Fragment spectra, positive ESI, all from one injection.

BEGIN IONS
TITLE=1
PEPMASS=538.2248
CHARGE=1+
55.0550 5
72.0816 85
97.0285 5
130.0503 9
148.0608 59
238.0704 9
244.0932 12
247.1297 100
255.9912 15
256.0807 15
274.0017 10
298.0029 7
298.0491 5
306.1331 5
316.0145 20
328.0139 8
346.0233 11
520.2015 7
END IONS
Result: Fragments with one fitting formula: 130.0503 C5H8NO3+, 97.0285 C5H5O2+, 72.0816 C4H10N+. Observed at 151 s.

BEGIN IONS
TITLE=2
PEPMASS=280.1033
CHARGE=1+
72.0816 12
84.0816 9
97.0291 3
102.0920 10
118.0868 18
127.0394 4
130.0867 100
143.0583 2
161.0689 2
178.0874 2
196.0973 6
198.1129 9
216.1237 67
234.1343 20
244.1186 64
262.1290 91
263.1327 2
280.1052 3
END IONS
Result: Fragments with one fitting formula: 130.0867 C6H12NO2+, 118.0868 C5H12NO2+, 102.0920 C5H12NO+, 84.0816 C5H10N+, 72.0816 C4H10N+. Observed at 152 s.

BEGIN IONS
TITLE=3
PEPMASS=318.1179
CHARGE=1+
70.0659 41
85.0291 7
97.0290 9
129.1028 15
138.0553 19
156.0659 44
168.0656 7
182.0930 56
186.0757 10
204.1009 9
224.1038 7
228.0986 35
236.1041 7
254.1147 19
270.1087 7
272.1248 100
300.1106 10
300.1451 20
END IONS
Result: Losses from the precursor: C6H10O5 to 156.0659, C6H12O6 to 138.0553. Fragments with one fitting formula: 156.0659 C7H10NO3+, 138.0553 C7H8NO2+, 129.1028 C6H13N2O+, 97.0290 C5H5O2+, 85.0291 C4H5O2+, 70.0659 C4H8N+. Observed at 151 s.

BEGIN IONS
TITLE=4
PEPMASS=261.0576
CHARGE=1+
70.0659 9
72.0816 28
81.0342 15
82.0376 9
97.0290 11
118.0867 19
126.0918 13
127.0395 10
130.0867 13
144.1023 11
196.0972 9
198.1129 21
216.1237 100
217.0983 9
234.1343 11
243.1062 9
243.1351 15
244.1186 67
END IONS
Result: Fragments with one fitting formula: 97.0290 C5H5O2+, 81.0342 C5H5O+. Observed at 152 s.

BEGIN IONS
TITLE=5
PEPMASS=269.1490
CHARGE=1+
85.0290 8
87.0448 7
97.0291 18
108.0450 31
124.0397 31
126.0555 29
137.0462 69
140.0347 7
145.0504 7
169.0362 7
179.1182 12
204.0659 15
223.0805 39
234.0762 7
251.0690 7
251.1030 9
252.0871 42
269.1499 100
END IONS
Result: The ion is C13H21N2O4+. This ion alone may not settle the call. Observed at 153 s.

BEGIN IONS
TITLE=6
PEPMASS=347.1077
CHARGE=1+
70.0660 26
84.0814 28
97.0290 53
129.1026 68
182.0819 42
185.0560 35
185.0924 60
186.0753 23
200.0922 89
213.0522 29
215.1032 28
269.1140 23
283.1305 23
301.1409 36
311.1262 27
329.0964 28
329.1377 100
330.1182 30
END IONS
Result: Losses from the precursor: C6H10O5 to 185.0560. Fragments with one fitting formula: 129.1026 C6H13N2O+, 97.0290 C5H5O2+, 84.0814 C5H10N+, 70.0660 C4H8N+. Observed at 151 s.

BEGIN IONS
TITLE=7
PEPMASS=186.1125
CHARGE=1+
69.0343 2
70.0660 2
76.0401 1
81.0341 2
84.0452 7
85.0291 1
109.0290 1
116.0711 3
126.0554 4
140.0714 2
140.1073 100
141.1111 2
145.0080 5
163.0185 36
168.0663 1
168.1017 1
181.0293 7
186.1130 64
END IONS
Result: Ion C9H16NO3+, likely [M+H]+ of C9H15NO3; structure open. Class: Carboxylic acids and derivatives. Confidence 0.88. Observed at 151 s.
Peak assignments: 186.1130 precursor; 140.1073 C8H14NO+; 84.0452 C4H6NO+

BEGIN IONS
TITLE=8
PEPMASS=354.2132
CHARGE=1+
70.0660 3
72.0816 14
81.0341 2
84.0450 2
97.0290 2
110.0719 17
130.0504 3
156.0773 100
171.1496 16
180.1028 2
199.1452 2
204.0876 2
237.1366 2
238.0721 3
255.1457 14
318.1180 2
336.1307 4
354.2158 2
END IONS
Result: [M+H]+ of C16H27N5O4; a weak lead is CC(C)C(N)C(=O)NC(C(=O)NC(Cc1cnc[nH]1)C(=O)O)C(C)C or something close to it. Class: Polypeptides. Confidence 0.52. Observed at 153 s.
Peak assignments: 354.2158 precursor; 255.1457 C11H19N4O3+; 171.1496 C9H19N2O+; 156.0773 C6H10N3O2+; 110.0719 C5H8N3+; 72.0816 C4H10N+
Possible structures for C16H27N5O4 [M+H]+ (probability): CC(C)C(N)C(=O)NC(C(=O)NC(Cc1cnc[nH]1)C(=O)O)C(C)C: 0.25; something else: 0.75

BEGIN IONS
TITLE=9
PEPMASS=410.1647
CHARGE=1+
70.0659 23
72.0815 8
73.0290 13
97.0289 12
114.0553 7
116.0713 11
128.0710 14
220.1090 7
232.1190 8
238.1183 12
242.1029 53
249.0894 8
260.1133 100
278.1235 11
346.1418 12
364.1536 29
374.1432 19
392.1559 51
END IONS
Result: Ion C16H28NO11+, likely [M+H]+ of C16H27NO11; structure open. Confidence 0.85. Observed at 152 s.
Peak assignments: 392.1559 C16H26NO10+; 260.1133 C11H18NO6+; 242.1029 C11H16NO5+; 232.1190 C10H18NO5+; 128.0710 C6H10NO2+; 116.0713 C5H10NO2+; 114.0553 C5H8NO2+; 97.0289 C5H5O2+; 73.0290 C3H5O2+; 72.0815 C4H10N+; 70.0659 C4H8N+

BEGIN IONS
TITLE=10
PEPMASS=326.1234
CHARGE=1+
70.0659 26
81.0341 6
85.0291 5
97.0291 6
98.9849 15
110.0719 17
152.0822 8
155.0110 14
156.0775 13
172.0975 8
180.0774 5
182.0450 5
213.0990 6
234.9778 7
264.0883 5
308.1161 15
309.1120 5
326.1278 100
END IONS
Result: Fragments with one fitting formula: 172.0975 C8H14NO3+, 156.0775 C6H10N3O2+, 152.0822 C7H10N3O+, 110.0719 C5H8N3+, 97.0291 C5H5O2+, 85.0291 C4H5O2+, 81.0341 C5H5O+, 70.0659 C4H8N+. Observed at 153 s.

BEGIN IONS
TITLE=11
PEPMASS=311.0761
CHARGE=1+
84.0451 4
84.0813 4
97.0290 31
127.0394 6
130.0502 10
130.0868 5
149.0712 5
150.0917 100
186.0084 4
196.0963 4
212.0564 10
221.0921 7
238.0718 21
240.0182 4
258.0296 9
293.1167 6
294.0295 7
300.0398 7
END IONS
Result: Fragments with one fitting formula: 130.0502 C5H8NO3+, 127.0394 C6H7O3+, 97.0290 C5H5O2+. Observed at 154 s.

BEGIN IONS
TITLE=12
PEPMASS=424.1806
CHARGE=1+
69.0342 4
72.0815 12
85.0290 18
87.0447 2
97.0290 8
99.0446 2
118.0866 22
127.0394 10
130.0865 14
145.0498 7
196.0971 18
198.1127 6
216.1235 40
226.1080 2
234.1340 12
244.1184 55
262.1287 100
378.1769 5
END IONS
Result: The ion is C17H30NO11+. Confidence 1.00. Observed at 154 s.
Peak assignments: 378.1769 C16H28NO9+; 244.1184 C11H18NO5+; 234.1340 C10H20NO5+; 216.1235 C10H18NO4+; 198.1127 C10H16NO3+; 196.0971 C10H14NO3+; 145.0498 C6H9O4+; 130.0865 C6H12NO2+; 127.0394 C6H7O3+; 118.0866 C5H12NO2+; 97.0290 C5H5O2+; 85.0290 C4H5O2+; 72.0815 C4H10N+

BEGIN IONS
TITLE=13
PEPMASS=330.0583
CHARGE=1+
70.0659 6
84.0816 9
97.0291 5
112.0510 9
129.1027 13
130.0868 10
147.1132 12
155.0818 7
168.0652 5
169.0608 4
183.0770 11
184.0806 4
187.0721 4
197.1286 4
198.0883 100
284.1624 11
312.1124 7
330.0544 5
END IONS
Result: Best ion formula, uncertain: C11H17KNO8+. This ion alone may not settle the call. Observed at 154 s.

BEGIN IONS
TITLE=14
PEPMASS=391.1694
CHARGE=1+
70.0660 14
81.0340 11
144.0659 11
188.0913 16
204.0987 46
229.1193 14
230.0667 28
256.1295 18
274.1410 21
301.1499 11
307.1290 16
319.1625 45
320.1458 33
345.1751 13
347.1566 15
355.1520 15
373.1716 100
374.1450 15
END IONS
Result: Losses from the precursor: NH3 to 374.1450, C8H13NO5 to 188.0913. Fragments with one fitting formula: 144.0659 C6H10NO3+, 81.0340 C5H5O+, 70.0660 C4H8N+. Observed at 152 s.

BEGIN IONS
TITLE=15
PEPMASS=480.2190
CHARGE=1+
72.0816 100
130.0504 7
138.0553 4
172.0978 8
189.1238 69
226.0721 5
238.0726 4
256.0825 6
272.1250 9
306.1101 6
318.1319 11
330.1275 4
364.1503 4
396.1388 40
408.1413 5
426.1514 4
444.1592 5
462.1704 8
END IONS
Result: Fragments with one fitting formula: 172.0978 C8H14NO3+, 130.0504 C5H8NO3+, 72.0816 C4H10N+. Observed at 153 s.

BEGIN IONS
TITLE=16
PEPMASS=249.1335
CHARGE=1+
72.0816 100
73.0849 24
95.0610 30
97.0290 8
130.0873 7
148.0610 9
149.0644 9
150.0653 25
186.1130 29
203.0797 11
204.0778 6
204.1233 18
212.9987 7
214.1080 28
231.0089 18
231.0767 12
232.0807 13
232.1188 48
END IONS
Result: Fragments with one fitting formula: 130.0873 C6H12NO2+, 95.0610 C5H7N2+, 72.0816 C4H10N+. Observed at 153 s.

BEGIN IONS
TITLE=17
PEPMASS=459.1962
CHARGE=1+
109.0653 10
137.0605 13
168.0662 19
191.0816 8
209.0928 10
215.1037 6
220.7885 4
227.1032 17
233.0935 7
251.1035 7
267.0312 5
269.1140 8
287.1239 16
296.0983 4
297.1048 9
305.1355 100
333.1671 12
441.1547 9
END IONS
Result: Fragments with one fitting formula: 168.0662 C8H10NO3+, 137.0605 C8H9O2+, 109.0653 C7H9O+. Observed at 152 s.

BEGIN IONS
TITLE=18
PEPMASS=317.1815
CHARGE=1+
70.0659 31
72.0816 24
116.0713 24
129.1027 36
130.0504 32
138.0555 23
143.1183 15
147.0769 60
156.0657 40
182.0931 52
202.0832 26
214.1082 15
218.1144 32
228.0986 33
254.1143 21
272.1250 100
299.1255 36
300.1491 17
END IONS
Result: Best ion formula, uncertain: C13H25N4O5+. Confidence 0.53. Observed at 151 s.
Peak assignments: 272.1250 C11H18N3O5+; 254.1143 C11H16N3O4+; 228.0986 C9H14N3O4+; 218.1144 C8H16N3O4+; 214.1082 C10H16NO4+; 202.0832 C7H12N3O4+; 182.0931 C8H12N3O2+; 156.0657 C7H10NO3+; 147.0769 C5H11N2O3+; 143.1183 C7H15N2O+; 138.0555 C7H8NO2+; 130.0504 C5H8NO3+; 129.1027 C6H13N2O+; 116.0713 C5H10NO2+; 72.0816 C4H10N+; 70.0659 C4H8N+

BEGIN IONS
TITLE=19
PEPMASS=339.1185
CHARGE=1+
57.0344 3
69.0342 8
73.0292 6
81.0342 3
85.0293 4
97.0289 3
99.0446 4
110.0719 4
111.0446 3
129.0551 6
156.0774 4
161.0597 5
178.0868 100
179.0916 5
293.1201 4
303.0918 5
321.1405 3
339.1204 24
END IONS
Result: Fragments with one fitting formula: 129.0551 C6H9O3+, 73.0292 C3H5O2+, 69.0342 C4H5O+. Observed at 152 s.

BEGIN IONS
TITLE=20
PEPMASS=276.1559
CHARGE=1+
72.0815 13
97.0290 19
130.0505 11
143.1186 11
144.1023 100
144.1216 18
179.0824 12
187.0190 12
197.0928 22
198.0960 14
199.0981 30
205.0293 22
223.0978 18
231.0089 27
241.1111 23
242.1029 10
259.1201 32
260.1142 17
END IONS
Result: Fragments with one fitting formula: 144.1023 C7H14NO2+, 143.1186 C7H15N2O+, 130.0505 C5H8NO3+, 97.0290 C5H5O2+, 72.0815 C4H10N+. Observed at 153 s.

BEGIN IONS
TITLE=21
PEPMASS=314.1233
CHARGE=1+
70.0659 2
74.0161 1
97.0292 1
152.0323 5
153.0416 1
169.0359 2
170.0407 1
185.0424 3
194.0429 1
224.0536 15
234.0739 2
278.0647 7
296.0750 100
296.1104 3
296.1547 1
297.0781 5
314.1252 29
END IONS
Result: Best ion formula, uncertain: C14H20NO7+. This ion alone may not settle the call. Observed at 152 s.

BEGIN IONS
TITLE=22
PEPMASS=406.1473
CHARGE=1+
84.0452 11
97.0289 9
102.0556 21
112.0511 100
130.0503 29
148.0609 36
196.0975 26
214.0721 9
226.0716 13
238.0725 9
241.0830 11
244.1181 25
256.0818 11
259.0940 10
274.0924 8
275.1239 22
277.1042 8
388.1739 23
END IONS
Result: Tentative formulas, best first: C16H20N7O6+ (91% of fragment height). Fragments with one fitting formula: 148.0609 C5H10NO4+, 130.0503 C5H8NO3+, 112.0511 C4H6N3O+, 102.0556 C4H8NO2+, 97.0289 C5H5O2+, 84.0452 C4H6NO+. Observed at 153 s.

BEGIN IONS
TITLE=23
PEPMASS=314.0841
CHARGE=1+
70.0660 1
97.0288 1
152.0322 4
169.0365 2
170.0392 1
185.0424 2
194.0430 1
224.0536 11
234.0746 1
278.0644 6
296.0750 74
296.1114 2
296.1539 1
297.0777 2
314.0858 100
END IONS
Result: [M+Na]+ of C11H17NO8; a weak lead is N-Fructosyl pyroglutamate, O=C(O)C1CCC(=O)N1CC1(O)OC(CO)C(O)C1O or something close to it. Confidence 0.55. Observed at 153 s.
Peak assignments: 314.0858 precursor; 296.0750 C11H15NNaO7+; 224.0536 C8H11NNaO5+; 152.0322 C5H7NNaO3+
Possible structures for C11H17NO8 [M+Na]+ (probability): N-Fructosyl pyroglutamate, O=C(O)C1CCC(=O)N1CC1(O)OC(CO)C(O)C1O: 0.18; O=C(O)C1CCC(=O)N1CC1(O)OCC(O)C(O)C1O: 0.09; something else: 0.73

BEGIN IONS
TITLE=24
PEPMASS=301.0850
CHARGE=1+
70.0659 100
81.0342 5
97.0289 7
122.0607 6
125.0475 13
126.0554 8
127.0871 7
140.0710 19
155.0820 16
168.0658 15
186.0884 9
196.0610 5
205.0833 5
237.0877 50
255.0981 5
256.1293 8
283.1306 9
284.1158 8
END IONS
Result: Tentative formulas, best first: C12H17N2O5S+ (80% of fragment height). Top candidate: [M+H]+ of C12H16N2O5S. Assuming C12H17N2O5S+: fragments: 255.0981 C11H15N2O5+, 237.0877 C11H13N2O4+, 205.0833 C7H13N2O5+, 196.0610 C9H10NO4+, 168.0658 C8H10NO3+, 155.0820 C7H11N2O2+, 140.0710 C7H10NO2+, 127.0871 C6H11N2O+, 126.0554 C6H8NO2+, 122.0607 C7H8NO+, 97.0289 C5H5O2+, 81.0342 C5H5O+, 70.0659 C4H8N+. Observed at 152 s.

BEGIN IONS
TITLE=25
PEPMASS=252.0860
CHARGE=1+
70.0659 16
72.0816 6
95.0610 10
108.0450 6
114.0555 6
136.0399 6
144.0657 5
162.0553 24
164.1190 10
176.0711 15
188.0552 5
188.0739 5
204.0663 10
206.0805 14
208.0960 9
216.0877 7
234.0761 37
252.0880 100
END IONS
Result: Losses from the precursor: H2O to 234.0761, CH2O2 to 206.0805. Fragments with one fitting formula: 144.0657 C6H10NO3+, 114.0555 C5H8NO2+, 108.0450 C6H6NO+, 95.0610 C5H7N2+, 72.0816 C4H10N+, 70.0659 C4H8N+. Observed at 153 s.

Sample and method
Source given for the study: cereal vinegar sediment (food)
MS platform: Q Exactive HF-X
Material: cereal vinegar sediment
Extract: 80% methanol
Method: positive mode, HSS T3, Q Exactive HF-X
Data set: LC-MS raw data for cereal vinegar sediments
